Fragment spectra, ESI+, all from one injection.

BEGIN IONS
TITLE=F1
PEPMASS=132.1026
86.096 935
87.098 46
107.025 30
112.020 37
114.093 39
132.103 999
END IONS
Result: Likely formula C6H13NO2 ([M+H]+, ion C6H14NO2+). Class: Carboxylic acids and derivatives. This scan alone may not settle the call. Confidence 0.92. It comes off at 9.3 min.
Structure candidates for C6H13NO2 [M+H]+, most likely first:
- Leucine, CC(C)CC(N)C(=O)O: 44%
- Isoleucine, CCC(C)C(N)C(=O)O: 7%
- something else: 49%
Assigned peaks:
- 132.103 C6H14NO2+ (precursor)
- 86.096 C5H12N+ loss of CH2O2

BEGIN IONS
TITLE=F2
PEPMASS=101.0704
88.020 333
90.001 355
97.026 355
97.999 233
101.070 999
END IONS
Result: Tentative composition C4H9N2O+. This scan alone may not settle the call. It comes off at 9.5 min.

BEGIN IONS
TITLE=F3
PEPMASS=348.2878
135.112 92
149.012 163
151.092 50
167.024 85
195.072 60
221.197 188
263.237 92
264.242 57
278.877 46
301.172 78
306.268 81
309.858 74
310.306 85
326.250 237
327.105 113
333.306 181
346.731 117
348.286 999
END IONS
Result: The ion is C20H39NNaO2+. Another ion of the same compound would help confirm this. It comes off at 9.2 min.

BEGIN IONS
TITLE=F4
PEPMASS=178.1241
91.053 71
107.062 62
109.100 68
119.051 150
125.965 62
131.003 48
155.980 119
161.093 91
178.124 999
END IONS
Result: Tentative composition C11H16NO+. This scan alone may not settle the call. It comes off at 9.5 min.

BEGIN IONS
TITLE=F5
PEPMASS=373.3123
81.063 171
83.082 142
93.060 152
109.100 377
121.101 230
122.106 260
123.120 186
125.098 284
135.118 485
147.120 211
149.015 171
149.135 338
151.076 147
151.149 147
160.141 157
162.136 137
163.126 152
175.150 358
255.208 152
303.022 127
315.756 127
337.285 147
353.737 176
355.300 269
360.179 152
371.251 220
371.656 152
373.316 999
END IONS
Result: Losses from the precursor: H2O to 355.300. Low-mass fragments fit 151.149 C11H19+, 135.118 C10H15+, 125.098 C8H13O+. Tentative formulas, best first: C22H45O2S+ (41% of fragment height). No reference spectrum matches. It comes off at 9.3 min.

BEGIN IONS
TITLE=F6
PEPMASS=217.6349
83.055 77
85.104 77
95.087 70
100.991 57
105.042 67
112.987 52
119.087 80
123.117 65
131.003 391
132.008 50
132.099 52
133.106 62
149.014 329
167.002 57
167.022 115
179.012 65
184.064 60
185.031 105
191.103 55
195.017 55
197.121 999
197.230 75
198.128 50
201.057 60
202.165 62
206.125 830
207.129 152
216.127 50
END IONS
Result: No formula scored well. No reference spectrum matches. It comes off at 9.2 min.

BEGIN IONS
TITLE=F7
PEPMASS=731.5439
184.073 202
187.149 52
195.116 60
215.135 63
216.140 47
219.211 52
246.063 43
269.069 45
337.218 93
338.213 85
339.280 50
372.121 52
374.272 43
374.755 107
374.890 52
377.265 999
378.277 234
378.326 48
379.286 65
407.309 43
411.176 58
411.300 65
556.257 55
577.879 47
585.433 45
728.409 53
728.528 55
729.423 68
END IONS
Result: The ion is C42H76NaO8+. This scan alone may not settle the call. Confidence 0.92. It comes off at 9.2 min.
Assigned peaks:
- 407.309 C23H44NaO4+
- 379.286 C23H39O4+
- 219.211 C16H27+
- 187.149 C14H19+

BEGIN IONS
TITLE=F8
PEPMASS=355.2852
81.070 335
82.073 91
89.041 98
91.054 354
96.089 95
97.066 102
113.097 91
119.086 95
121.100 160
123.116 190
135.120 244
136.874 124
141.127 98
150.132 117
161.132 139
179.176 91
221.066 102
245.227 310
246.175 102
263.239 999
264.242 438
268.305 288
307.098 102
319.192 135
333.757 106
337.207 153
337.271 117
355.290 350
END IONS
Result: Tentatively the lipid MG 18:2 (C21H38O4, [M+H]+). Confidence 0.69. It comes off at 9.1 min.
Assigned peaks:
- 337.271 C21H37O3+ loss of H2O
- 263.239 C18H31O+ loss of C3H8O3
- 245.227 C18H29+
- 161.132 C12H17+
- 141.127 C9H17O+
- 123.116 C9H15+
- 121.100 C9H13+
- 119.086 C9H11+
- 113.097 C7H13O+
- 97.066 C6H9O+
- 91.054 C7H7+
- 81.070 C6H9+

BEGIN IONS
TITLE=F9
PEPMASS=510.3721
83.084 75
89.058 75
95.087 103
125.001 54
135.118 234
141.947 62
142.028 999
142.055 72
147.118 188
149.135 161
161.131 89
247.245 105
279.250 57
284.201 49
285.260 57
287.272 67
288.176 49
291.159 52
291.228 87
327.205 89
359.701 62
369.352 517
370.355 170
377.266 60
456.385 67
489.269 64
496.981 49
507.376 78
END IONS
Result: Likely formula C29H52NO4P ([M+H]+, ion C29H53NO4P+). Class: Steroids and steroid derivatives. Confidence 0.75. It comes off at 9.3 min.
Structure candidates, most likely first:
- CC(C)CCCC(C)C1CCC2C3CC=C4CC(OP(=O)(O)OCCN)CCC4(C)C3CCC12C as [M+H]+: 6%
- CC(C)CCCC(C)C1CCC2C3CC=C4CC(OP5(=O)OCCO5)CCC4(C)C3CCC12C as [M+NH4]+: 4%
- something else: 90%
Assigned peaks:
- 369.352 C27H45+
- 327.205 C18H32O3P+
- 287.272 C21H35+
- 285.260 C21H33+
- 161.131 C12H17+
- 147.118 C11H15+
- 135.118 C10H15+
- 125.001 C2H6O4P+
- 95.087 C7H11+
- 83.084 C6H11+

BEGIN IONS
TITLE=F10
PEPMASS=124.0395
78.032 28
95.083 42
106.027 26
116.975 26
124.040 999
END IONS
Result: The ion is C6H6NO2+. It comes off at 9.5 min.

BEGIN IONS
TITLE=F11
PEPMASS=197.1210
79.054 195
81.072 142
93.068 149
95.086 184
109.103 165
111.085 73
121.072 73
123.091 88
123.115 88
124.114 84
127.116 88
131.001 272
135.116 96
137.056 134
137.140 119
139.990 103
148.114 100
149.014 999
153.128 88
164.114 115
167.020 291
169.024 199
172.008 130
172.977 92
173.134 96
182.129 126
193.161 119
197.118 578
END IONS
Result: No formula scored well. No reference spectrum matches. It comes off at 9.2 min.

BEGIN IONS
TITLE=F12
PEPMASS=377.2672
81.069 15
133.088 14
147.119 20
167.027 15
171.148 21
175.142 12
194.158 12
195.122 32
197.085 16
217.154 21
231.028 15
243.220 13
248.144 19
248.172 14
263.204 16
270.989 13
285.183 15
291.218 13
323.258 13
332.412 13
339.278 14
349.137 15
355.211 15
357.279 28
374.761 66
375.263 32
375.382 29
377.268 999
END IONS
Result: Tentative composition C23H37O4+. This scan alone may not settle the call. It comes off at 9.2 min.

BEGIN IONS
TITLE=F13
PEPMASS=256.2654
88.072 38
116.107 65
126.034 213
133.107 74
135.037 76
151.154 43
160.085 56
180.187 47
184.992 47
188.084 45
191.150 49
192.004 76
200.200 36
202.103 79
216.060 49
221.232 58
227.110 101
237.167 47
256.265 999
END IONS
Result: Tentative composition C16H34NO+. This scan alone may not settle the call. It comes off at 9.4 min.

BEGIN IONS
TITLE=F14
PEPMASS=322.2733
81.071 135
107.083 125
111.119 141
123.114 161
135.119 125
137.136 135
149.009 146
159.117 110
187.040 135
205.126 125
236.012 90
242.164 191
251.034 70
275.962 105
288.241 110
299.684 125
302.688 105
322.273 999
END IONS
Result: The ion is C20H36NO2+. It comes off at 8.9 min.

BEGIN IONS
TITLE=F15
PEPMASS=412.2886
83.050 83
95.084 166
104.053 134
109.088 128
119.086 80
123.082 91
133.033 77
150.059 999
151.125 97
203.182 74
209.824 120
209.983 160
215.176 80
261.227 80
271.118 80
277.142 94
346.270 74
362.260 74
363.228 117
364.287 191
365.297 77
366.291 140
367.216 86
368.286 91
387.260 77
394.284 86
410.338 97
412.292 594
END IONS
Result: Tentatively the lipid FA 18:2 amide of methionine (C23H41NO3S, [M+H]+). Confidence 0.70. It comes off at 9.5 min.
Assigned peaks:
- 412.292 C23H42NO3S+ (precursor)
- 261.227 C15H33OS+
- 203.182 C12H27S+
- 150.059 C5H12NO2S+
- 133.033 C5H9O2S+
- 123.082 C8H11O+
- 119.086 C9H11+
- 104.053 C4H10NS+
- 95.084 C7H11+
- 83.050 C5H7O+

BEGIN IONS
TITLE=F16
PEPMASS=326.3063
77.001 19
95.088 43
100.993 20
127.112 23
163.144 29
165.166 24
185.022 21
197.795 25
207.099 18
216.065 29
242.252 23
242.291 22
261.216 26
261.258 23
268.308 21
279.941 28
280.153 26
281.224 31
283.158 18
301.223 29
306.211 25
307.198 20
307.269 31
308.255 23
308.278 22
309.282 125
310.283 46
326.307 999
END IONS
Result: The ion is C20H40NO2+. It comes off at 9.3 min.

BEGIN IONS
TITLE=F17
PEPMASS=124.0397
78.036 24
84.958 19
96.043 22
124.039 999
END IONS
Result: Tentative composition C6H6NO2+. It comes off at 8.9 min.

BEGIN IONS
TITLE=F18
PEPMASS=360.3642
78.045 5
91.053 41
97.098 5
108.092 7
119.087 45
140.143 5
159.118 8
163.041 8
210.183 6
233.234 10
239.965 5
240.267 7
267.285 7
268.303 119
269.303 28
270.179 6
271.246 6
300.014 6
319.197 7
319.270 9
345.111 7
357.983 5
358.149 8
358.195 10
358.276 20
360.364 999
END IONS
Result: Tentative composition C25H46N+. It comes off at 9.5 min.

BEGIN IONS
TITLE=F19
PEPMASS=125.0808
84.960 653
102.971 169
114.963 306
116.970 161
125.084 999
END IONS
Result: Tentative composition C5H9N4+. This scan alone may not settle the call. It comes off at 9.3 min.

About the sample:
Species: Mus musculus
MS platform: maXis
Preparation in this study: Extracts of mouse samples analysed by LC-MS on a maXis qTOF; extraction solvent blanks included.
Model: MUP-uPA
Study: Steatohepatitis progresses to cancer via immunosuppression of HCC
